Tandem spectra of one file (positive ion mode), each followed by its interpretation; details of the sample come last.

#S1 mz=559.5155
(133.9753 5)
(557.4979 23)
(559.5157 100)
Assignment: Ion formula probably C34H68N2NaO2+. Another ion of the same compound would help confirm this. Elutes at 683 s.

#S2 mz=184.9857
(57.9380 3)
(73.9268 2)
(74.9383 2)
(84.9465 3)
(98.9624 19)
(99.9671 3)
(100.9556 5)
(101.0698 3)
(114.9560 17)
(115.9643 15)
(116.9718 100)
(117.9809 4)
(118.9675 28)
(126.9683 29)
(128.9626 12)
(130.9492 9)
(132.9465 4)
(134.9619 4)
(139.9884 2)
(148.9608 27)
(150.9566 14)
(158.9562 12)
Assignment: Reads as inorganic or metal-containing ion. Confidence 0.80. Elutes at 684 s.

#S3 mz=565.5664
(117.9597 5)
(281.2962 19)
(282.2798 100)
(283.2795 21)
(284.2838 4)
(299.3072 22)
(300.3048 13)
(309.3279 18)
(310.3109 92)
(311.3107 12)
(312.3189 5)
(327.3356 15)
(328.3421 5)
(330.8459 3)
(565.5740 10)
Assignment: [M+H]+ of C36H72N2O2; probably N-[2-(hexadecanoylamino)ethyl]octadecanamide, CCCCCCCCCCCCCCCCCC(=O)NCCNC(=O)CCCCCCCCCCCCCCC or a near isomer. Class: Fatty Acyls. Confidence 0.73. Elutes at 687 s.
Candidates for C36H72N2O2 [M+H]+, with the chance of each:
- N-[2-(hexadecanoylamino)ethyl]octadecanamide, CCCCCCCCCCCCCCCCCC(=O)NCCNC(=O)CCCCCCCCCCCCCCC (0.73)
- something else (0.27)
Peak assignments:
- 281.2962: C18H37N2+
- 282.2798: C18H36NO+
- 299.3072: C18H39N2O+
- 309.3279: C20H41N2+
- 310.3109: C20H40NO+
- 327.3356: C20H43N2O+

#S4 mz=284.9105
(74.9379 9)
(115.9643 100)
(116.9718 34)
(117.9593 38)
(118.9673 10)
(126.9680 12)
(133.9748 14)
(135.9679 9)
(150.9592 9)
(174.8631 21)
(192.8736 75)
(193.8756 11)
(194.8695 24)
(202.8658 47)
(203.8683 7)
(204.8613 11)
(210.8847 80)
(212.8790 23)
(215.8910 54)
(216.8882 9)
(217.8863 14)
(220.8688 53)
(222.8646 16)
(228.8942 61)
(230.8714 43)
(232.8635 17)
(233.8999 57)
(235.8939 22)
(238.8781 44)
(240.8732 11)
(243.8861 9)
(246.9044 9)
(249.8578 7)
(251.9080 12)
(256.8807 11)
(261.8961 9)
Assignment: Reads as inorganic or metal-containing ion. Confidence 0.80. Elutes at 689 s.

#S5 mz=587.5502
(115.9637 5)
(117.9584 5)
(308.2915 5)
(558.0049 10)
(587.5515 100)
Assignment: Reads as inorganic or metal-containing ion. A better scan would help confirm this. Confidence 0.78. Elutes at 694 s.

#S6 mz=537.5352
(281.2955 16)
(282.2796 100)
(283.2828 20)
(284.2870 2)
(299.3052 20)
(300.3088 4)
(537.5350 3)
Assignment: Tentatively N-[2-(hexadecanoylamino)ethyl]hexadecanamide, CCCCCCCCCCCCCCCC(=O)NCCNC(=O)CCCCCCCCCCCCCCC or a related isomer (C34H68N2O2, [M+H]+). Class: Fatty Acyls. Confidence 0.68. Elutes at 707 s.
Candidates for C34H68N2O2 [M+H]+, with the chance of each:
- N-[2-(hexadecanoylamino)ethyl]hexadecanamide, CCCCCCCCCCCCCCCC(=O)NCCNC(=O)CCCCCCCCCCCCCCC (0.68)
- something else (0.32)
Peak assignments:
- 281.2955: C18H37N2+
- 282.2796: C18H36NO+
- 299.3052: C18H39N2O+
- 537.5350: C34H69N2O2+ precursor

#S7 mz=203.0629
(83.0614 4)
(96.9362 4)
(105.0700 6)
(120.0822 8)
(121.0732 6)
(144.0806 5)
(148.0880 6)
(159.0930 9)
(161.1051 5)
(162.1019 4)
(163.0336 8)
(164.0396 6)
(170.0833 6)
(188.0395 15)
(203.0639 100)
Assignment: Composition C11H11N2S+; not identified further. A better scan would help confirm this. Elutes at 730 s.

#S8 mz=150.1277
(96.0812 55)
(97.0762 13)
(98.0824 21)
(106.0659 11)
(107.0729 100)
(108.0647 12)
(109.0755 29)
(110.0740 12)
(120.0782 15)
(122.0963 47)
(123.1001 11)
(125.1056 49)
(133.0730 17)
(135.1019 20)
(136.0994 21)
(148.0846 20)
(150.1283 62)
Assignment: Composition C10H16N+; not identified further. Elutes at 730 s.

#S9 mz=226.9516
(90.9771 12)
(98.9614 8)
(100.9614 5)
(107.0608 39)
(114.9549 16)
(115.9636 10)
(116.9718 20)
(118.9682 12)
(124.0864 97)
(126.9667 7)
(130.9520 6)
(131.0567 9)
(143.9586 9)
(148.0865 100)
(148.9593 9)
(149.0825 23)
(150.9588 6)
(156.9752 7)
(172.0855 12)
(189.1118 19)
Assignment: Reads as inorganic or metal-containing ion. A better scan would help confirm this. Confidence 0.78. Elutes at 733 s.

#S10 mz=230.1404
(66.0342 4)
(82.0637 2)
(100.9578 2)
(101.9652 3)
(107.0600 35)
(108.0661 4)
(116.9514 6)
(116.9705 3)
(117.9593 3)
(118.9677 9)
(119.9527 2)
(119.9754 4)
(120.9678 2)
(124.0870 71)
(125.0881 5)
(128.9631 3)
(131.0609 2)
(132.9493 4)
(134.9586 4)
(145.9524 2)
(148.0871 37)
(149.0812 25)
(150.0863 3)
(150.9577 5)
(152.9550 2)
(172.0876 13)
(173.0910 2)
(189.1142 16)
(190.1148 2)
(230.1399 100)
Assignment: Ion formula probably C12H16N5+. A better scan would help confirm this. Confidence 0.81. Elutes at 734 s.
Peak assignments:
- 66.0342: C4H4N+ loss of C8H12N4
- 107.0600: C6H7N2+ loss of C6H9N3
- 124.0870: C6H10N3+ loss of C6H6N2
- 148.0871: C8H10N3+ loss of C4H6N2
- 172.0876: C10H10N3+ loss of C2H6N2
- 189.1142: C10H13N4+ loss of C2H3N
- 230.1399: C12H16N5+ precursor

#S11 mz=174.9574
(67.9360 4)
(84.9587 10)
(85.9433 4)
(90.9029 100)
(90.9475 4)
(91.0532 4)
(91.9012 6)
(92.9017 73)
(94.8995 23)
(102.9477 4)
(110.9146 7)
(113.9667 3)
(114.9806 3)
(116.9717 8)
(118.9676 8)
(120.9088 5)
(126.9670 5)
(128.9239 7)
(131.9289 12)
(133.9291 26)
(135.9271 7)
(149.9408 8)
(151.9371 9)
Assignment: Reads as inorganic or metal-containing ion. Confidence 0.80. Elutes at 738 s.

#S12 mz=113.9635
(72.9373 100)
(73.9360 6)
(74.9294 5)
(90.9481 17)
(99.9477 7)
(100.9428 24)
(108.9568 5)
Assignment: Likely iron adduct ion: FeC2H4NO+. Confidence 0.97. Elutes at 740 s.

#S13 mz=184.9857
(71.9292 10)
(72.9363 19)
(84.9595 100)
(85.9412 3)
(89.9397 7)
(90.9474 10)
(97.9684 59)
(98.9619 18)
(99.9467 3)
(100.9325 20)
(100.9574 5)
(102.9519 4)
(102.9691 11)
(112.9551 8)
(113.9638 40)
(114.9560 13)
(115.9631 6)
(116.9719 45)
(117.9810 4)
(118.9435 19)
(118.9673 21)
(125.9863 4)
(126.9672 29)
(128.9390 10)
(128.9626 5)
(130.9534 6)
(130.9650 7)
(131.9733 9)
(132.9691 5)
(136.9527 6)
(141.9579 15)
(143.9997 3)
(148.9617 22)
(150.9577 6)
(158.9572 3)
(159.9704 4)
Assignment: Reads as inorganic or metal-containing ion. Confidence 0.80. Elutes at 740 s.

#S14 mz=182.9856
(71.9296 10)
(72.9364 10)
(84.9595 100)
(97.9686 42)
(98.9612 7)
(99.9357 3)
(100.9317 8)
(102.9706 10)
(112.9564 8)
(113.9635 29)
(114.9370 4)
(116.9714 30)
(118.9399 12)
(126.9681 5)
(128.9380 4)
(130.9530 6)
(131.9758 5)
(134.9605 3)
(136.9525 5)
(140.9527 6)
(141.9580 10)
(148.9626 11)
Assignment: Reads as inorganic or metal-containing ion. Confidence 0.80. Elutes at 743 s.

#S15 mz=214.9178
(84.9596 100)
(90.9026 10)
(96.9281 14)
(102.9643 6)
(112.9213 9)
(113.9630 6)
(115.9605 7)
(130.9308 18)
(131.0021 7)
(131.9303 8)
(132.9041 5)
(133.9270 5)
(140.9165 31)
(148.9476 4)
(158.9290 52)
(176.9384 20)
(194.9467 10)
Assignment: Reads as inorganic or metal-containing ion. Confidence 0.80. Elutes at 747 s.

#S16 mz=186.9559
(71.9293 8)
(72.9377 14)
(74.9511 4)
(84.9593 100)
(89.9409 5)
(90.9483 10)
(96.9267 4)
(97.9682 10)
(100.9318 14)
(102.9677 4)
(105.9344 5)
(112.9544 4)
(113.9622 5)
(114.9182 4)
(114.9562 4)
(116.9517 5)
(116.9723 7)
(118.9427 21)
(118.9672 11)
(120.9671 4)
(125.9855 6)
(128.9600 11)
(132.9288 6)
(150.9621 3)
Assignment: Reads as inorganic or metal-containing ion. Confidence 0.80. Elutes at 749 s.

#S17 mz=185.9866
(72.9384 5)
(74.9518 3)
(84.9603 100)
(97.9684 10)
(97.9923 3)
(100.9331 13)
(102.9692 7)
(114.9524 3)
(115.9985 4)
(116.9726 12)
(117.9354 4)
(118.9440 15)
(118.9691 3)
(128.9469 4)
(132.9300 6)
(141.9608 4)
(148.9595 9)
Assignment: Reads as inorganic or metal-containing ion. Confidence 0.65. Elutes at 751 s.

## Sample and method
Mass spectrometer: maXis
Sample: run type: blank; method: C18 positive ESI maXis
Study: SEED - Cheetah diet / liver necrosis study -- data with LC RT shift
